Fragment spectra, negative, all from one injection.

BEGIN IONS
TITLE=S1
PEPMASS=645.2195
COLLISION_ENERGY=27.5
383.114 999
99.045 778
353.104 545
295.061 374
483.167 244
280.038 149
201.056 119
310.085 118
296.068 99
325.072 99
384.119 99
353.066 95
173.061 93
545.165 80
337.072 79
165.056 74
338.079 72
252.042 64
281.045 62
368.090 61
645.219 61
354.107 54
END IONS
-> Ion C32H37O14-, likely [M-H]- of C32H38O14; structure open. Estimated probability 0.83.
Peak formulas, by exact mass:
- m/z 645.219 C32H37O14- (precursor)
- m/z 483.167 C26H27O9-
- m/z 383.114 C21H19O7-
- m/z 353.104 C20H17O6-
- m/z 337.072 C19H13O6-
- m/z 325.072 C18H13O6-
- m/z 310.085 C18H14O5-•
- m/z 295.061 C17H11O5-
- m/z 201.056 C12H9O3-
- m/z 173.061 C11H9O2-
- m/z 165.056 C9H9O3-
- m/z 99.045 C5H7O2-

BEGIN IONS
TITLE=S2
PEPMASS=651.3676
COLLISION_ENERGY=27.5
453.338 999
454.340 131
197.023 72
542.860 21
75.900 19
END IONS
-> Best ion formula, uncertain: C36H56ClO8-. Estimated probability 0.55.
Peak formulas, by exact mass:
- m/z 453.338 C30H45O3-
- m/z 197.023 C6H10ClO5-
Structure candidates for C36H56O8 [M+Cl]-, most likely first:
- 0.11 CC1(C)CCC2(C(=O)OC3OC(CO)C(O)C(O)C3O)CCC3(C)C(=CC=C4C5(C)CCC(O)C(C)(C)C5CCC43C)C2C1
- 0.03 CC1=C2C3=CCC4C5(C)CCC(O)C(C)(C)C5CCC4(C)C3(C)CCC2(C(=O)OC2OC(CO)C(O)C(O)C2O)CCC1C
- 0.86 other

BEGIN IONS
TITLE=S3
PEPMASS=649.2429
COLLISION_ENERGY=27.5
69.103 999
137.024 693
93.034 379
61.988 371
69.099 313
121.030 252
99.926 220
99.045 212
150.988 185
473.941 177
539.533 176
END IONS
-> Fragments with one fitting formula: 137.024 C7H5O3-, 99.045 C5H7O2-, 93.034 C6H5O-. Commonly read as 137.024 (hydroxybenzoate), 93.034 (phenolate), though other structures fit. No formula scored well. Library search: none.

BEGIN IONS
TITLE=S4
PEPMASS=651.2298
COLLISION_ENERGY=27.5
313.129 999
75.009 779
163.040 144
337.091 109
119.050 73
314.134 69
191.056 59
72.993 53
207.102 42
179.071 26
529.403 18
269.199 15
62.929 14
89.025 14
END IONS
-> Best ion formula, uncertain: C31H39O15-. Estimated probability 0.87.
Peak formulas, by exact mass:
- m/z 313.129 C15H21O7-
- m/z 207.102 C12H15O3-
- m/z 191.056 C7H11O6-
- m/z 163.040 C9H7O3-
- m/z 119.050 C8H7O-
- m/z 75.009 C2H3O3-
- m/z 72.993 C2HO3-

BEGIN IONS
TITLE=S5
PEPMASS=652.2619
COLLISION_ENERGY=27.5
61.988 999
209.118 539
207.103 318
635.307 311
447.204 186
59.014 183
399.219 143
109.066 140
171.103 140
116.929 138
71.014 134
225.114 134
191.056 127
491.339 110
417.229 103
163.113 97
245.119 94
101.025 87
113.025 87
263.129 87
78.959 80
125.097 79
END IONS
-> Tentative formulas, best first: C31H42NO14- (score 0.77, explains 85%). Assuming C31H42NO14-: assigned ions: 447.204 C24H31O8-, 417.229 C24H33O6-, 399.219 C24H31O5-, 263.129 C15H19O4-, 245.119 C15H17O3-, 225.114 C12H17O4-, 209.118 C12H17O3-, 207.103 C12H15O3-, 191.056 C7H11O6-, 171.103 C9H15O3-, 163.113 C11H15O-, 125.097 C8H13O-, 113.025 C5H5O3-, 109.066 C7H9O-, 101.025 C4H5O3-, 71.014 C3H3O2-, 59.014 C2H3O2-. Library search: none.

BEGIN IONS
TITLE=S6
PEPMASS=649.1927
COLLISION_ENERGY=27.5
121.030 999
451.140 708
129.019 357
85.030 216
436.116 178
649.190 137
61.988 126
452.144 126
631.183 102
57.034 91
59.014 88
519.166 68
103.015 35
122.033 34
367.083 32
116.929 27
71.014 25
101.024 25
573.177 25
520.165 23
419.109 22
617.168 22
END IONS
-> Best ion formula, uncertain: C34H33O13-. Estimated probability 0.82.
Peak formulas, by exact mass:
- m/z 649.190 C34H33O13- (precursor)
- m/z 631.183 C34H31O12-
- m/z 519.166 C29H27O9-
- m/z 451.140 C25H23O8-
- m/z 436.116 C24H20O8-•
- m/z 129.019 C5H5O4-
- m/z 121.030 C7H5O2-
- m/z 85.030 C4H5O2-
- m/z 59.014 C2H3O2-
- m/z 57.034 C3H5O-

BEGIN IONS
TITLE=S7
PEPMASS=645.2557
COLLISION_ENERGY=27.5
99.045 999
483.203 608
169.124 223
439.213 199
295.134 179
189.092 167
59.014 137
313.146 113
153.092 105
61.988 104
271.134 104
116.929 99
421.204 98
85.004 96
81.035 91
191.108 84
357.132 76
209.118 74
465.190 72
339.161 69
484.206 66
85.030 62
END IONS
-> Best ion formula, uncertain: C33H41O13-. Estimated probability 0.88.
Peak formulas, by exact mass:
- m/z 483.203 C27H31O8-
- m/z 439.213 C26H31O6-
- m/z 421.204 C26H29O5-
- m/z 339.161 C21H23O4-
- m/z 295.134 C19H19O3-
- m/z 271.134 C17H19O3-
- m/z 209.118 C12H17O3-
- m/z 191.108 C12H15O2-
- m/z 189.092 C12H13O2-
- m/z 169.124 C10H17O2-
- m/z 153.092 C9H13O2-
- m/z 99.045 C5H7O2-
- m/z 85.030 C4H5O2-
- m/z 81.035 C5H5O-
- m/z 59.014 C2H3O2-

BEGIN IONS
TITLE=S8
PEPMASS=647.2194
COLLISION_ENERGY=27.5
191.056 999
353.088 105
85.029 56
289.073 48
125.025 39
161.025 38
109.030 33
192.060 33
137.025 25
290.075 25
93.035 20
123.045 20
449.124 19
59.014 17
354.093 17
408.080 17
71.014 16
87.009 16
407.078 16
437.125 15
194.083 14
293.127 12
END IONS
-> Ion C28H39O17-, likely [M-H]- of C28H40O17; structure open. Estimated probability 0.74.
Peak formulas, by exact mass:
- m/z 353.088 C16H17O9-
- m/z 289.073 C15H13O6-
- m/z 191.056 C7H11O6-
- m/z 85.029 C4H5O2-

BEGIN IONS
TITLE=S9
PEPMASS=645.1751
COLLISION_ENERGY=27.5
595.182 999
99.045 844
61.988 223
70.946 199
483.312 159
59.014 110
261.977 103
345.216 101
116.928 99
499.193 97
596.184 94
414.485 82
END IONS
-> Fragments with one fitting formula: 99.045 C5H7O2-, 59.014 C2H3O2-. No formula scored well. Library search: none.

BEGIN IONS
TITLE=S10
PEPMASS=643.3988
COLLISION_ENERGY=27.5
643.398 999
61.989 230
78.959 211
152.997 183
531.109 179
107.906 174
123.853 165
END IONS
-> Best ion formula, uncertain: C34H60O9P-.

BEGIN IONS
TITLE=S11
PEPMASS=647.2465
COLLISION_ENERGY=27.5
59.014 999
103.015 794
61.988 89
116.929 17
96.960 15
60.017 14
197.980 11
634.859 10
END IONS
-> Fragments with one fitting formula: 59.014 C2H3O2-. Tentative formulas, best first: C31H39N2O13- (score 0.20, explains 79%). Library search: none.

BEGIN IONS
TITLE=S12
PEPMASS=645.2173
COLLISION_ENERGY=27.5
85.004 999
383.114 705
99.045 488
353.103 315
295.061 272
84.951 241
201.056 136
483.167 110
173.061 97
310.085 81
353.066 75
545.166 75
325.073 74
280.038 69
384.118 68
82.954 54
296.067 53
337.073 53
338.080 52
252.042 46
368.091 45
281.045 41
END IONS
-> Ion C32H37O14-, likely [M-H]- of C32H38O14; structure open. Estimated probability 0.82.
Peak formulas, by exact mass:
- m/z 545.166 C27H29O12-
- m/z 483.167 C26H27O9-
- m/z 383.114 C21H19O7-
- m/z 353.103 C20H17O6-
- m/z 337.073 C19H13O6-
- m/z 325.073 C18H13O6-
- m/z 295.061 C17H11O5-
- m/z 201.056 C12H9O3-
- m/z 173.061 C11H9O2-
- m/z 99.045 C5H7O2-

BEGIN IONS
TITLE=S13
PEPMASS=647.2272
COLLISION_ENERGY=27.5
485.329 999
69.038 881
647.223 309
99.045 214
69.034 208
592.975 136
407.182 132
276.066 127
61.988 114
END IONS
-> Fragments with one fitting formula: 99.045 C5H7O2-, 69.034 C4H5O-. No formula scored well. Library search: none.

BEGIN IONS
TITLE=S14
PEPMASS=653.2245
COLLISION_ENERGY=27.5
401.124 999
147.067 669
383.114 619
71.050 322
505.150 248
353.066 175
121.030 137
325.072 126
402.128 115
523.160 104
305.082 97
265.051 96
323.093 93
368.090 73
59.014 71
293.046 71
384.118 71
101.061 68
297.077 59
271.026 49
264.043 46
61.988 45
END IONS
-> Tentative formulas, best first: C34H37O13- (score 0.82, explains 93%). The first would be C34H38O13 as [M-H]-. Assuming C34H37O13-: fragment formulas: 523.160 C28H27O10-, 505.150 C28H25O9-, 401.124 C21H21O8-, 383.114 C21H19O7-, 353.066 C19H13O7-, 325.072 C18H13O6-, 323.093 C19H15O5-, 305.082 C19H13O4-, 297.077 C17H13O5-, 293.046 C17H9O5-, 265.051 C16H9O4-, 147.067 C6H11O4-, 121.030 C7H5O2-, 101.061 C5H9O2-, 71.050 C4H7O-, 59.014 C2H3O2-. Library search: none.

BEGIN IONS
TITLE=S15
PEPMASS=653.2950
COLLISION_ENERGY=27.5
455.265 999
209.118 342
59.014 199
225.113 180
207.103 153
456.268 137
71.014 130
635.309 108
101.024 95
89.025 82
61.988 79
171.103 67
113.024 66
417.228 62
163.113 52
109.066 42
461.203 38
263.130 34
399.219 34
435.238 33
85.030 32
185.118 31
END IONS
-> Fragments with one fitting formula: 171.103 C9H15O3-, 163.113 C11H15O-, 113.024 C5H5O3-, 101.024 C4H5O3-, 89.025 C3H5O3-, 71.014 C3H3O2-, 59.014 C2H3O2-. Tentative formulas, best first: C36H45O11- (score 0.11, explains 91%). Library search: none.

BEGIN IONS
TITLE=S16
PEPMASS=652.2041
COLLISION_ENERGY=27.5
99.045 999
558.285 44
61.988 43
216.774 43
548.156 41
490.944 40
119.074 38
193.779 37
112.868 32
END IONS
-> Best ion formula, uncertain: C33H34NO13-. Estimated probability 0.75.
Peak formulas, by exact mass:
- m/z 548.156 C29H26NO10-
- m/z 99.045 C5H7O2-
Structure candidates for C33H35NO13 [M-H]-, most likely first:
- 0.30 Elsamitrucin, COC1C(N)C(OC2C(Oc3cccc4c(O)c5c(=O)oc6ccc(C)c7c(=O)oc(c34)c5c67)OC(C)C(O)C2(C)O)OC(C)C1O
- 0.70 other

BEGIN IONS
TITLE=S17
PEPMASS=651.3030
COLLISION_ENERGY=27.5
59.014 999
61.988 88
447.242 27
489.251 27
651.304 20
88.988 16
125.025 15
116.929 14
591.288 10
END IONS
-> Best ion formula, uncertain: C33H47O13-. Estimated probability 0.73.
Peak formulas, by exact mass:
- m/z 651.304 C33H47O13- (precursor)
- m/z 59.014 C2H3O2-

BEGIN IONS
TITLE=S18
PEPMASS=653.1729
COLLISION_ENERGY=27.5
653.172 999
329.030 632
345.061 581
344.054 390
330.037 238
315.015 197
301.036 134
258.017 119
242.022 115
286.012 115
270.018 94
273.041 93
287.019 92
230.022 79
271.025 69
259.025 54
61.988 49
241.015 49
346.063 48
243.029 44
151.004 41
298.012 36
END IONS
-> [M-H]- of C29H34O17; a weak lead is COc1cc(-c2oc3cc(O)cc(O)c3c(=O)c2OC2OC(COC3OC(C)C(O)C(O)C3O)C(O)C(O)C2O)cc(OC)c1O or something close to it. Class: Flavonoids. Estimated probability 0.52.
Peak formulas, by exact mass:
- m/z 653.172 C29H33O17- (precursor)
- m/z 345.061 C17H13O8-
- m/z 344.054 C17H12O8-•
- m/z 329.030 C16H9O8-
- m/z 301.036 C15H9O7-
- m/z 273.041 C14H9O6-
- m/z 259.025 C13H7O6-
Structure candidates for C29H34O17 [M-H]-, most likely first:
- 0.28 COc1cc(-c2oc3cc(O)cc(O)c3c(=O)c2OC2OC(COC3OC(C)C(O)C(O)C3O)C(O)C(O)C2O)cc(OC)c1O
- 0.72 other

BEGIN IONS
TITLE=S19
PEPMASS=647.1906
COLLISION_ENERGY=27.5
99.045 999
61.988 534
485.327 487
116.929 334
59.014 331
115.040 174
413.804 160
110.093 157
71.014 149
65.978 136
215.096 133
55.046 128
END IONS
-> Fragments with one fitting formula: 99.045 C5H7O2-, 71.014 C3H3O2-, 59.014 C2H3O2-. No formula scored well. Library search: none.

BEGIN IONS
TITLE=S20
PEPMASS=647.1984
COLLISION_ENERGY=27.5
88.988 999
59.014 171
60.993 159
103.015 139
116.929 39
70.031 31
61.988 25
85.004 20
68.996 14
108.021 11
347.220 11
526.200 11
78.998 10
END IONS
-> Best ion formula, uncertain: C31H35O15-. Estimated probability 0.61.
Peak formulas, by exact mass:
- m/z 88.988 C2HO4-
- m/z 60.993 CHO3-
- m/z 59.014 C2H3O2-

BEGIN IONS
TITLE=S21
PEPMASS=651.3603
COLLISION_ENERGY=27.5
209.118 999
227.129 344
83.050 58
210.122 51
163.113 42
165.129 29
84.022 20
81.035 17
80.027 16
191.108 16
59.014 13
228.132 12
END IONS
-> Tentative formulas, best first: C31H55O14- (score 0.90, explains 89%). Assuming C31H55O14-: main product ions: 227.129 C12H19O4-, 209.118 C12H17O3-, 163.113 C11H15O-, 83.050 C5H7O-. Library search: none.

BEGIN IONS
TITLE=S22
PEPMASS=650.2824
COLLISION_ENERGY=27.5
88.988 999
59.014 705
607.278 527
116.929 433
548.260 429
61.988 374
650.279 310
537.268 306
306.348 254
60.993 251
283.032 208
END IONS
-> Mass differences fit HNCO to 607.278. Fragments with one fitting formula: 59.014 C2H3O2-. No formula scored well. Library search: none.

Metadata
Study organism: Schisandra chinensis
Acquired on: Q Exactive
Title: Reference metabolome of Schisandra chinensis, several tissues, redundant spectra removed
